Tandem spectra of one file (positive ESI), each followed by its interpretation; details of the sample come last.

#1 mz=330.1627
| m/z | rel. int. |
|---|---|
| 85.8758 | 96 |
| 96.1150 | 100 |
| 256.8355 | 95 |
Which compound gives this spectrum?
Tentative composition C16H25O7+. What was isolated is the M+1 isotope of that ion. The spectrum may be mixed. RT = 231 s CE 23.

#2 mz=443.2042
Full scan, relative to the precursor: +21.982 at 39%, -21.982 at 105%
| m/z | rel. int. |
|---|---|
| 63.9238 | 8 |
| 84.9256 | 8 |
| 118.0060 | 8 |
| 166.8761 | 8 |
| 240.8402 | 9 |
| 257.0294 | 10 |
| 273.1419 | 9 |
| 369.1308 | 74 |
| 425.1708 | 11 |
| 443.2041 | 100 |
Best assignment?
Tentative composition C23H32NaO7+. This scan alone may not settle the call. RT = 234 s CE 23.

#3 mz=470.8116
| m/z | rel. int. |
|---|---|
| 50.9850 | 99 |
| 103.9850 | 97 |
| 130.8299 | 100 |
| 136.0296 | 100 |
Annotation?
Reads as inorganic or metal-containing ion. Estimated probability 0.65. RT = 235 s CE 23.

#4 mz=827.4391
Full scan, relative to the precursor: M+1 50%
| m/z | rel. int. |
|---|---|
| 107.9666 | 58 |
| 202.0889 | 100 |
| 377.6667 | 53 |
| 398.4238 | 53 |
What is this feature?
Tentative composition C40H68NaO16+. This scan alone may not settle the call. Much of the strong signal is not assigned to this ion. RT = 236 s CE 23.

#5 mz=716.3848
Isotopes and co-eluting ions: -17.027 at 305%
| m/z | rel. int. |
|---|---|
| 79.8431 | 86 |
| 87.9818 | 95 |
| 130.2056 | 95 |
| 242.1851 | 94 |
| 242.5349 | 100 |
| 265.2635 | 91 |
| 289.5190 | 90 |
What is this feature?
Tentative composition C35H58NO14+. Another ion of the same compound would help confirm this. Much of the strong signal is not assigned to this ion. RT = 237 s CE 23.

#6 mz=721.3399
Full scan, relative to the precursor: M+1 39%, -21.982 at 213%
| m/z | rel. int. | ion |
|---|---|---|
| 136.0163 | 3 | C7H4O3+• |
| 202.0657 | 6 |  |
| 202.0889 | 5 |  |
| 251.0307 | 3 | C13H8NaO4+ |
| 337.0841 | 3 |  |
| 478.2610 | 3 |  |
| 569.2656 | 4 |  |
| 575.2460 | 26 | C28H40NaO11+ |
| 649.3185 | 6 | C32H50NaO12+ |
| 721.3397 | 100 | C35H54NaO14+ (precursor) |
Best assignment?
Tentative composition C35H54NaO14+. This scan alone may not settle the call. Estimated probability 0.72. RT = 243 s CE 23.

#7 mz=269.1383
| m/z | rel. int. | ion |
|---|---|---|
| 54.9335 | 22 |  |
| 57.0699 | 37 | C4H9+ |
| 61.9880 | 26 |  |
| 90.9602 | 25 |  |
| 118.8413 | 23 |  |
| 139.0026 | 100 |  |
| 157.0132 | 86 | C6H5O5+ |
| 171.8862 | 21 |  |
Best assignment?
Ion C14H21O5+, likely [M+H]+ of C14H20O5; structure open. Class: Furans. Estimated probability 0.88. RT = 244 s CE 23.

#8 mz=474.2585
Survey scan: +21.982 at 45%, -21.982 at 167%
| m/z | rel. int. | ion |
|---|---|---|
| 70.9996 | 29 |  |
| 164.0076 | 36 | C2H8NNaO4P+ |
| 429.1787 | 28 |  |
| 431.2170 | 100 | C19H37NaO7P+ |
| 462.7271 | 24 |  |
| 469.3784 | 26 |  |
| 474.2585 | 99 | C21H42NNaO7P+ (precursor) |
What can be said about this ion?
Probably LPE 16:1, C21H42NO7P, as [M+Na]+. Another ion of the same compound would help confirm this. Estimated probability 0.71. RT = 246 s CE 23.

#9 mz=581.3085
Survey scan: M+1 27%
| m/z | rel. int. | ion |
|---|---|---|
| 69.8947 | 32 |  |
| 155.0105 | 86 | C3H8O5P+ |
| 170.8264 | 31 |  |
| 238.2096 | 32 |  |
| 339.2891 | 100 | C21H39O3+ |
Identity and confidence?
Tentatively the lipid LPI 18:1 (C27H51O12P, [M+H-H2O]+). Estimated probability 0.50. RT = 248 s CE 23.

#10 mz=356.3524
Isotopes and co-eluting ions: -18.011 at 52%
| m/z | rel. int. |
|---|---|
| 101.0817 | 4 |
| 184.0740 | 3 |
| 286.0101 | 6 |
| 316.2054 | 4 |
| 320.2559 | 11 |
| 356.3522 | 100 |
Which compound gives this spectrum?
Tentative composition C22H46NO2+. RT = 249 s CE 23.

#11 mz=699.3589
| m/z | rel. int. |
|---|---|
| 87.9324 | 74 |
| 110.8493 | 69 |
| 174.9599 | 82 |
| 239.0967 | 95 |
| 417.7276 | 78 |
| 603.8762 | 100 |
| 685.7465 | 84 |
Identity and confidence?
Tentative composition C35H55O14+. Another ion of the same compound would help confirm this. Much of the strong signal is not assigned to this ion. The spectrum may be mixed. RT = 250 s CE 23.

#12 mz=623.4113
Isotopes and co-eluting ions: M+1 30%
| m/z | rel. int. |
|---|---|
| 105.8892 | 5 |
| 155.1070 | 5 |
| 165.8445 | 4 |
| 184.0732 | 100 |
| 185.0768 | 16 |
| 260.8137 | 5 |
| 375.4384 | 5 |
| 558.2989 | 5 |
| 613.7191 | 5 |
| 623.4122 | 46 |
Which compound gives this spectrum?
Probably PC 23:1;O, C31H60NO9P, as [M+H]+. What was isolated is the M+1 isotope of that ion. Estimated probability 0.75. RT = 257 s CE 23.

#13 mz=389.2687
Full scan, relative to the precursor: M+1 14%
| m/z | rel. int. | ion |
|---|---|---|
| 57.0336 | 23 | C3H5O+ |
| 81.0699 | 9 | C6H9+ |
| 103.0389 | 100 | C4H7O3+ |
| 119.0857 | 20 | C9H11+ |
| 133.1016 | 13 | C10H13+ |
| 143.0286 | 9 |  |
| 157.0495 | 26 | C7H9O4+ |
| 203.1798 | 22 | C15H23+ |
| 269.2272 | 10 | C20H29+ |
| 389.2685 | 36 | C24H37O4+ (precursor) |
Best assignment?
Tentative composition C24H37O4+. This scan alone may not settle the call. Estimated probability 0.70. RT = 257 s CE 23.

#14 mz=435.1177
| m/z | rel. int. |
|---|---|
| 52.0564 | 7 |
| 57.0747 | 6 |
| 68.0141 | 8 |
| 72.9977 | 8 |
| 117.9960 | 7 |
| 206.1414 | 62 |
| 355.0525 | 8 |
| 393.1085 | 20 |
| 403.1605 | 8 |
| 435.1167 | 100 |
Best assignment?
[M+H]+ of C18H19ClN6O5, probably CCN(CC)c1ccc(N=Nc2c(Cl)cc([N+](=O)[O-])cc2[N+](=O)[O-])c(NC(C)=O)c1. RT = 260 s CE 23.

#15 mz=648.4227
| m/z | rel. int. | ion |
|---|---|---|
| 184.0733 | 100 | C5H15NO4P+ |
| 421.7325 | 3 |  |
| 648.4220 | 29 | C33H63NO9P+ (precursor) |
What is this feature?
Tentative composition C33H63NO9P+. Estimated probability 0.57. The spectrum may be mixed. RT = 260 s CE 23.

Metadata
Species: Homo sapiens
Instrument: Thermo Orbitrap Exploris 240
Study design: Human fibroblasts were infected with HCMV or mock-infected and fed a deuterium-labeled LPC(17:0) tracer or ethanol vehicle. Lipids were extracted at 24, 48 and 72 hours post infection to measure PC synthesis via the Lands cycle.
Sample: time: 72 hours post infection; treatment: mock infection; material: cultured fibroblast cells; strain: HFF-hTERT fibroblasts; chromatography: Reversed phase; Phenomenex Kinetex C18 (100 x 2.1mm,2.6um)
Title: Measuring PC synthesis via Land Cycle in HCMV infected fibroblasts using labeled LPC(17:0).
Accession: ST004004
